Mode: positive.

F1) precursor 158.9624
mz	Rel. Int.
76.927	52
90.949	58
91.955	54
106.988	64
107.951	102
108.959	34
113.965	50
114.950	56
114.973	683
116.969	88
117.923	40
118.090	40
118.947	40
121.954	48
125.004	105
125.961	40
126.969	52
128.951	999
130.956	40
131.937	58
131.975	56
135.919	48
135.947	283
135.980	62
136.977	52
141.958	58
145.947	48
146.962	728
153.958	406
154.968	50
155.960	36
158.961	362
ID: Reads as inorganic or metal-containing ion. Confidence 0.80. tR 13.7 min.

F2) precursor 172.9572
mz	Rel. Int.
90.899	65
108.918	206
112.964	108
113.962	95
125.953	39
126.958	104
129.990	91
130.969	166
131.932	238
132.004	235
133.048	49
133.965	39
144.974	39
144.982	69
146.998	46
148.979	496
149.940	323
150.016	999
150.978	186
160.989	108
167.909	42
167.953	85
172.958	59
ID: Reads as inorganic or metal-containing ion. Confidence 0.80. tR 13.9 min.

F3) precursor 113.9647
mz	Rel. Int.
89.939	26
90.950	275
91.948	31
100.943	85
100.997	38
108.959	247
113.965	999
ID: Probably not a sample metabolite as such: iron adduct ion, FeC2H4NO+. Confidence 0.96. tR 14.0 min.

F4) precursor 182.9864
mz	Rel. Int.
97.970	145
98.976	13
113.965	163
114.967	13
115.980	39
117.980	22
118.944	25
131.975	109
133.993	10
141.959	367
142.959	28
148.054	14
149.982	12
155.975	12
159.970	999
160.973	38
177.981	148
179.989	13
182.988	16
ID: Reads as inorganic or metal-containing ion. Confidence 0.80. tR 14.0 min.

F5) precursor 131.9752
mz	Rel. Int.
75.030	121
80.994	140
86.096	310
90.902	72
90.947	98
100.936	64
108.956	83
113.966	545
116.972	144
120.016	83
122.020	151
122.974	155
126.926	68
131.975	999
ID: Probably not a sample metabolite as such: iron adduct ion, FeC2H6NO2+. A better scan would help confirm this. Confidence 0.91. tR 14.0 min.

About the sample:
Source: Mus musculus
Instrument: Bruker impact HD (Q-TOF)
Preparation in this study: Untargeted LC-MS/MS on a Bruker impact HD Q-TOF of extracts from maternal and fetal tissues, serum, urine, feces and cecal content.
Run details: time: embryonic day 17.5; material: colon
Data set: Maternal and fetal metabolites during MIA (mouse) Streptomycin/control E17.5
